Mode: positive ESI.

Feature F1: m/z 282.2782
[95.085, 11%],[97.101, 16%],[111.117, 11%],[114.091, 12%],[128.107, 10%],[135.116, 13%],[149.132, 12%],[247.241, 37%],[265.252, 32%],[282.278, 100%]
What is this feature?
A weak lead: FA 18:1 amide, C18H35NO, [M+H]+. Estimated probability 0.53. Observed at 39.2 min.
Peaks: 95.085: C7H11+ | 97.101: C7H13+ | 111.117: C8H15+ | 114.091: C6H12NO+ | 128.107: C7H14NO+ | 135.116: C10H15+ | 149.132: C11H17+ | 247.241: C18H31+ (H2O + NH3 lost) | 265.252: C18H33O+ (NH3 lost) | 282.278: C18H36NO+ (precursor)

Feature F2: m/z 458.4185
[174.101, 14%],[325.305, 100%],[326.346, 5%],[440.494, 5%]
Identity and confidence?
Tentative composition C27H56NO4+. This scan alone may not settle the call. Some main peaks are unassigned, so the spectrum may be mixed. Observed at 39.2 min.

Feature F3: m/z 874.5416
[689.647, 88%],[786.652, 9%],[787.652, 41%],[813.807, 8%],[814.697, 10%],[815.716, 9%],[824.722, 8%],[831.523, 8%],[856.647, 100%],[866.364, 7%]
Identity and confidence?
The ion is C45H81NO13P+. Another ion of the same compound would help confirm this. Some main peaks are unassigned, so the spectrum may be mixed. Observed at 39.3 min.

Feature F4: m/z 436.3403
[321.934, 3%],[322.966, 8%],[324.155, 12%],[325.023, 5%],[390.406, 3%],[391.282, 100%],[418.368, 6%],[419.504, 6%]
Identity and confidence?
Tentative composition C26H46NO4+. Observed at 39.4 min.

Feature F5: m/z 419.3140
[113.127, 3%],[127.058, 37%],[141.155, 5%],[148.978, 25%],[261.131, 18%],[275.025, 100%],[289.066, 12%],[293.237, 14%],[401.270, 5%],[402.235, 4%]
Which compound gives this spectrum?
The ion is C26H43O4+. This scan alone may not settle the call. Some main peaks are unassigned, so the spectrum may be mixed. Observed at 39.4 min.

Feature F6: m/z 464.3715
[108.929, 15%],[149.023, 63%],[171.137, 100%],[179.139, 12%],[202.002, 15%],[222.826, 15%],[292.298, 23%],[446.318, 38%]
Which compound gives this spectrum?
The ion is C28H50NO4+. Likely class: Benzene and substituted derivatives. This scan alone may not settle the call. Estimated probability 0.90. Observed at 39.4 min.
Peaks: 149.023: C8H5O3+ | 171.137: C10H19O2+

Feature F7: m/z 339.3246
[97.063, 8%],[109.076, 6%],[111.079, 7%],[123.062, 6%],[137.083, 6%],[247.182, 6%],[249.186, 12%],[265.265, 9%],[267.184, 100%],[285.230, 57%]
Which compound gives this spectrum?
The ion is C22H43O2+. This scan alone may not settle the call. Some main peaks are unassigned, so the spectrum may be mixed. Observed at 39.7 min.

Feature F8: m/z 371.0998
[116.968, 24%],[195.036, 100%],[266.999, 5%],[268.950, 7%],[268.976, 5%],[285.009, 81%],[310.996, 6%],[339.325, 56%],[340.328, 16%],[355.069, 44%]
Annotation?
Likely siloxane background ion. This scan alone may not settle the call. Estimated probability 0.93. Observed at 39.7 min.

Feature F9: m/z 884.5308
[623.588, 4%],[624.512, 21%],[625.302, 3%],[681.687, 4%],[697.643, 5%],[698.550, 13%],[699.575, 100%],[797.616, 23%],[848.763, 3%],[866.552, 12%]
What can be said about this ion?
Tentative composition C47H80O13P+. The selected precursor is its M+1 isotope peak. Observed at 39.7 min.

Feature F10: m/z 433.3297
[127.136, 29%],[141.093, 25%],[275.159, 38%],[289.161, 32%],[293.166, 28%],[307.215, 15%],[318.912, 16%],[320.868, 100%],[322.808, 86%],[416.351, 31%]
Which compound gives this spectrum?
Tentative composition C27H45O4+. Another ion of the same compound would help confirm this. Some main peaks are unassigned, so the spectrum may be mixed. Observed at 39.8 min.

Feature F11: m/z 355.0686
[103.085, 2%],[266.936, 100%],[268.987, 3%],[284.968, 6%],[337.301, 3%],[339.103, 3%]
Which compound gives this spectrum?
Likely inorganic or metal-containing ion. Estimated probability 0.80. Observed at 39.8 min.

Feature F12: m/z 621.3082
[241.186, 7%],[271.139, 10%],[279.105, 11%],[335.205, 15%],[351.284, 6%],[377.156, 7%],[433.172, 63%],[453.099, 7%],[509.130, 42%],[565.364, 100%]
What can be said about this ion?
The ion is C33H51O7P2+. This scan alone may not settle the call. Observed at 39.8 min.

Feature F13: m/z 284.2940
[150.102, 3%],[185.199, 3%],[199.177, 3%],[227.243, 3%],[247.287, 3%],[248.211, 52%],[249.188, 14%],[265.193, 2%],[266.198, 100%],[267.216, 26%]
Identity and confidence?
Tentative composition C18H38NO+. This scan alone may not settle the call. Some main peaks are unassigned, so the spectrum may be mixed. Observed at 39.9 min.

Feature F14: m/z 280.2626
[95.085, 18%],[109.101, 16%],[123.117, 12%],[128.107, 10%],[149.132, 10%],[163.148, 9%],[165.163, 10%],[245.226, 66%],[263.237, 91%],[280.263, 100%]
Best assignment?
Probably FA 18:2 amide, C18H33NO, as [M+H]+. Estimated probability 0.73. Observed at 39.9 min.
Peaks: 95.085: C7H11+ | 109.101: C8H13+ | 123.117: C9H15+ | 128.107: C7H14NO+ | 149.132: C11H17+ | 163.148: C12H19+ | 165.163: C12H21+ | 245.226: C18H29+ (H2O + NH3 lost) | 263.237: C18H31O+ (NH3 lost) | 280.263: C18H34NO+ (precursor)

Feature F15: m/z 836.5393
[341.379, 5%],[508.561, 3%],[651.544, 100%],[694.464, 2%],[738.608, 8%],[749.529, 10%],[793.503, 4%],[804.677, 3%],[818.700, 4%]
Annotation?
Tentative composition C46H79NO10P+. This scan alone may not settle the call. Estimated probability 0.77. Observed at 40.1 min.
Peaks: 651.544: C40H76O4P+ | 793.503: C44H74O10P+ (C2H5N lost)

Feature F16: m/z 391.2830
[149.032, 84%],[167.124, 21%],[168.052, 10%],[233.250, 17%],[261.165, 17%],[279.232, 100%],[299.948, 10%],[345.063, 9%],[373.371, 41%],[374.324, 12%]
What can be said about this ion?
Tentative composition C24H39O4+. Some main peaks are unassigned, so the spectrum may be mixed. Observed at 40.2 min.

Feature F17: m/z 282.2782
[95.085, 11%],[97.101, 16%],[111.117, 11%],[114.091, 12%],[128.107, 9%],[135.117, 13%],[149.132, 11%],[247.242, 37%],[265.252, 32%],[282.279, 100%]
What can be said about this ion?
A weak lead: FA 18:1 amide, C18H35NO, [M+H]+. Estimated probability 0.50. Observed at 40.3 min.
Peaks: 95.085: C7H11+ | 97.101: C7H13+ | 111.117: C8H15+ | 114.091: C6H12NO+ | 128.107: C7H14NO+ | 135.117: C10H15+ | 149.132: C11H17+ | 247.242: C18H31+ (H2O + NH3 lost) | 265.252: C18H33O+ (NH3 lost) | 282.279: C18H36NO+ (precursor)

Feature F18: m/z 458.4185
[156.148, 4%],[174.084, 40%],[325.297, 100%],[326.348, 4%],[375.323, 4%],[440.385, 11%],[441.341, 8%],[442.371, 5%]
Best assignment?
Likely formula C27H55NO4 ([M+H]+, ion C27H56NO4+). Likely class: Fatty Acyls. This scan alone may not settle the call. Estimated probability 0.88. Observed at 40.4 min.

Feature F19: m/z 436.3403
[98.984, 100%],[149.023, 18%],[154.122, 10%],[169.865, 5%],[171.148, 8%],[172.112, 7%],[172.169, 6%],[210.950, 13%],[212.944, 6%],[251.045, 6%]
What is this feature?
Tentative composition C26H46NO4+. This scan alone may not settle the call. Some main peaks are unassigned, so the spectrum may be mixed. Observed at 40.4 min.

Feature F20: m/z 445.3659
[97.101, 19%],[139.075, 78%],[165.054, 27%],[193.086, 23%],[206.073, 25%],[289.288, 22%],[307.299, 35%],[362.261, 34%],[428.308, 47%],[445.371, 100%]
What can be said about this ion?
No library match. Formula: undetermined. By mass alone: 97.101 C7H13+. Observed at 40.5 min.

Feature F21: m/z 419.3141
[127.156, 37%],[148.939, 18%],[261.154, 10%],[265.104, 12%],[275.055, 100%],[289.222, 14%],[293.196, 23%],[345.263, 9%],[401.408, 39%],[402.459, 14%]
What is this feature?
Tentative composition C26H43O4+. Some main peaks are unassigned, so the spectrum may be mixed. Observed at 40.5 min.

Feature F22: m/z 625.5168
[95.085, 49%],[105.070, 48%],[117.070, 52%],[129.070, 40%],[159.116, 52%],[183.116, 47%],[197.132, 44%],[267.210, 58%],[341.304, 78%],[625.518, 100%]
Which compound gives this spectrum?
Likely formula C41H70O5 ([M+H-H2O]+, ion C41H69O4+). Likely class: Glycerolipids. Estimated probability 0.84. Observed at 40.6 min.
Peaks: 95.085: C7H11+ | 105.070: C8H9+ | 117.070: C9H9+ | 129.070: C10H9+ | 159.116: C12H15+ | 183.116: C14H15+ | 197.132: C15H17+ | 267.210: C20H27+ | 341.304: C21H41O3+ | 625.518: C41H69O4+ (precursor)

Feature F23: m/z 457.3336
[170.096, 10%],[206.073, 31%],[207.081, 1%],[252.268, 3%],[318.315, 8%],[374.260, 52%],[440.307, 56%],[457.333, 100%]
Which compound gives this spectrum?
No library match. Candidate ion formulas, none certain: C29H46ClN2+ 0.18. Losses from the precursor: NH3 to 440.307. By mass alone: 170.096 C12H12N+. Observed at 40.6 min.

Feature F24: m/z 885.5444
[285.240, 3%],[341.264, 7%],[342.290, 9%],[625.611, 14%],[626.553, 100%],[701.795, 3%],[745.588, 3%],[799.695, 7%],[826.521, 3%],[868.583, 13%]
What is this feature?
Likely formula C47H81O13P ([M+H]+, ion C47H82O13P+). Likely class: Glycerophospholipids. This scan alone may not settle the call. Estimated probability 0.92. Observed at 40.7 min.

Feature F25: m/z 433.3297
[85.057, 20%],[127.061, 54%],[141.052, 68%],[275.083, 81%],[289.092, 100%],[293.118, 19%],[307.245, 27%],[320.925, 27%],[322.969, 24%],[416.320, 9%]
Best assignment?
Tentative composition C27H45O4+. Another ion of the same compound would help confirm this. Some main peaks are unassigned, so the spectrum may be mixed. Observed at 40.9 min.

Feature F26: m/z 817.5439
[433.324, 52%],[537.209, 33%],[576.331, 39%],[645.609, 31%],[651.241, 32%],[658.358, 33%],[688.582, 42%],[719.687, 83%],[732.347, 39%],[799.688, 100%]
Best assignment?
Tentative composition C48H73N4O7+. Another ion of the same compound would help confirm this. Some main peaks are unassigned, so the spectrum may be mixed. Observed at 40.9 min.

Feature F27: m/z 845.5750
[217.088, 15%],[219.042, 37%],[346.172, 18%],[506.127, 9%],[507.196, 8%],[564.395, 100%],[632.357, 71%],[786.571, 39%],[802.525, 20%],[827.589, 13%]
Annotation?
A weak lead: PC 40:9, C48H78NO8P, [M+NH4]+. This scan alone may not settle the call. Estimated probability 0.69. Observed at 40.9 min.
Peaks: 219.042: C8H12O5P+ | 632.357: C34H53N2O7P+• | 802.525: C45H75N2O8P+•

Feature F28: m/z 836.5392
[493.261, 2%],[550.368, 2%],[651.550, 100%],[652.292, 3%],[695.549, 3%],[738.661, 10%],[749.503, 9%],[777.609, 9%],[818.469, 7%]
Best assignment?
A weak lead: PS 40:6, C46H78NO10P, [M+H]+. This scan alone may not settle the call. Estimated probability 0.61. Observed at 41.2 min.

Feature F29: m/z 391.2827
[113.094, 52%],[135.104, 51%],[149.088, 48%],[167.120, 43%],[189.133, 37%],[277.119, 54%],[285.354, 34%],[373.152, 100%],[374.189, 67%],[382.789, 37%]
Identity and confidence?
Tentative composition C24H39O4+. This scan alone may not settle the call. Some main peaks are unassigned, so the spectrum may be mixed. Observed at 41.3 min.

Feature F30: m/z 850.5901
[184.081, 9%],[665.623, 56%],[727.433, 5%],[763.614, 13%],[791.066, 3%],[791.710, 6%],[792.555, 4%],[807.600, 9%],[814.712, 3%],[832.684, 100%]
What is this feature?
Tentative composition C48H85NO9P+. This scan alone may not settle the call. Some main peaks are unassigned, so the spectrum may be mixed. Observed at 41.3 min.

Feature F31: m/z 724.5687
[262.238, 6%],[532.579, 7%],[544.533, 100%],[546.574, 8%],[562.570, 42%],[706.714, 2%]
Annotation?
The ion is C42H78NO8+. This scan alone may not settle the call. Observed at 41.3 min.

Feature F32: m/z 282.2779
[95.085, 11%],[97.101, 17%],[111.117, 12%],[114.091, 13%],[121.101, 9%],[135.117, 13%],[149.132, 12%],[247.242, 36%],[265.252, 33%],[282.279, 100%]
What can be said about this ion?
A weak lead: FA 18:1 amide, C18H35NO, [M+H]+. Estimated probability 0.53. Observed at 41.4 min.
Peaks: 95.085: C7H11+ | 97.101: C7H13+ | 111.117: C8H15+ | 114.091: C6H12NO+ | 121.101: C9H13+ | 135.117: C10H15+ | 149.132: C11H17+ | 247.242: C18H31+ (H2O + NH3 lost) | 265.252: C18H33O+ (NH3 lost) | 282.279: C18H36NO+ (precursor)

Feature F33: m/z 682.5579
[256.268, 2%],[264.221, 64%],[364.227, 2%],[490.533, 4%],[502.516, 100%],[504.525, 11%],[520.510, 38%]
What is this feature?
Likely inorganic or metal-containing ion. Estimated probability 0.80. Observed at 41.4 min.

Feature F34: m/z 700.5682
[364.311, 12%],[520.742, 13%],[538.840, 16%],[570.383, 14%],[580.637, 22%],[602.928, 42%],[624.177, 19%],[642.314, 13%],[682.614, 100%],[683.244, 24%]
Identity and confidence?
Tentative composition C40H78NO8+. Some main peaks are unassigned, so the spectrum may be mixed. Observed at 41.4 min.

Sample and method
Source: Mus musculus
Acquired on: LTQ Orbitrap Velos
This injection: time: 4 days; treatment: West Nile virus E218A mutant; method: LC-MS/MS lipidomics, positive mode, C18 150 mm; material: brain cortex; strain: C57BL/6J; extract: MPLEx chloroform/methanol, lipid phase
Data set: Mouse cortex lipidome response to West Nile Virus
